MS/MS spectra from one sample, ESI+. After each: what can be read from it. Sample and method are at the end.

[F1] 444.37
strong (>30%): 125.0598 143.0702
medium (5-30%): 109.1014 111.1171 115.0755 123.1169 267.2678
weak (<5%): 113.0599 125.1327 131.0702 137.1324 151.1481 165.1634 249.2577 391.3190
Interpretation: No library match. No formula scored well. Low-mass fragments fit 143.0702 C7H11O3+, 125.0598 C7H9O2+, 123.1169 C9H15+, 115.0755 C6H11O2+, 111.1171 C8H15+, 109.1014 C8H13+. RT = 7.5 min

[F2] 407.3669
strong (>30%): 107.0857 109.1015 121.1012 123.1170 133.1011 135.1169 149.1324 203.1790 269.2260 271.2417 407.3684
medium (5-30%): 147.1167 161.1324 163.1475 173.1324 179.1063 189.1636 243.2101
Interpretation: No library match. No formula scored well. Low-mass fragments fit 173.1324 C13H17+, 163.1475 C12H19+, 161.1324 C12H17+, 149.1324 C11H17+, 147.1167 C11H15+, 135.1169 C10H15+, 133.1011 C10H13+, 123.1170 C9H15+, 121.1012 C9H13+, 109.1015 C8H13+, 107.0857 C8H11+. RT = 7.5 min

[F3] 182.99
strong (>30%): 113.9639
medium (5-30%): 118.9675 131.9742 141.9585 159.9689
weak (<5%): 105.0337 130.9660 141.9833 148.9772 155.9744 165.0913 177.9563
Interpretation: Likely inorganic or metal-containing ion. RT = 7.6 min

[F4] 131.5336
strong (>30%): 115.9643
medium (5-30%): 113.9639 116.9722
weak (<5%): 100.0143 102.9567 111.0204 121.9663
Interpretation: Likely inorganic or metal-containing ion. RT = 7.6 min

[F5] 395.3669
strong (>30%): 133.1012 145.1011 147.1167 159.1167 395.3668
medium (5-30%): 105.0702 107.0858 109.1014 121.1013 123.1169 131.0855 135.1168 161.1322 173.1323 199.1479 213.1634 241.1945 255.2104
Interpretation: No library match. No formula scored well. Low-mass fragments fit 173.1323 C13H17+, 161.1322 C12H17+, 159.1167 C12H15+, 147.1167 C11H15+, 145.1011 C11H13+, 135.1168 C10H15+, 133.1012 C10H13+, 131.0855 C10H11+, 123.1169 C9H15+, 121.1013 C9H13+, 109.1014 C8H13+, 107.0858 C8H11+, 105.0702 C8H9+. RT = 7.6 min

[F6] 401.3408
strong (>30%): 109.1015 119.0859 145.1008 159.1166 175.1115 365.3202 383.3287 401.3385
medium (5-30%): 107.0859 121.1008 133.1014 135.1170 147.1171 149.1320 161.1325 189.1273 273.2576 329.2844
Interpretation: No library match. No formula scored well. Low-mass fragments fit 161.1325 C12H17+, 159.1166 C12H15+, 149.1320 C11H17+, 147.1171 C11H15+, 145.1008 C11H13+, 135.1170 C10H15+, 133.1014 C10H13+, 121.1008 C9H13+, 119.0859 C9H11+, 109.1015 C8H13+, 107.0859 C8H11+. RT = 7.6 min

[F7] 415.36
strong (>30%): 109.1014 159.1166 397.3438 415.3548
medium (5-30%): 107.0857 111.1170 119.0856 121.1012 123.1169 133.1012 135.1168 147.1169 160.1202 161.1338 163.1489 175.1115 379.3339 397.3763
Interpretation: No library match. No formula scored well. Low-mass fragments fit 159.1166 C12H15+, 147.1169 C11H15+, 135.1168 C10H15+, 133.1012 C10H13+, 123.1169 C9H15+, 121.1012 C9H13+, 119.0856 C9H11+, 111.1170 C8H15+, 109.1014 C8H13+, 107.0857 C8H11+. RT = 7.7 min

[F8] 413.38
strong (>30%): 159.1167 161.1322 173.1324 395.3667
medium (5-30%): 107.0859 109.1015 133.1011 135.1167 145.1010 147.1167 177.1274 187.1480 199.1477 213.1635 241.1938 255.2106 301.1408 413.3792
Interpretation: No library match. No formula scored well. Low-mass fragments fit 173.1324 C13H17+, 161.1322 C12H17+, 159.1167 C12H15+, 147.1167 C11H15+, 145.1010 C11H13+, 135.1167 C10H15+, 133.1011 C10H13+, 109.1015 C8H13+, 107.0859 C8H11+. RT = 7.7 min

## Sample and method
Organisms in the study include: Homo sapiens, Felis catus
Instrument: qExactive
Study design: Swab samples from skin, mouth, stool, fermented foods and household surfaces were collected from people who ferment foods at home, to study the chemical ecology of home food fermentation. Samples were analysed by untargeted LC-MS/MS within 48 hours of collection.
Extract: 70% methanol swab extract
Method: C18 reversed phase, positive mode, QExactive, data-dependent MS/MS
Dataset: Fermentation Festival Samples GNPS
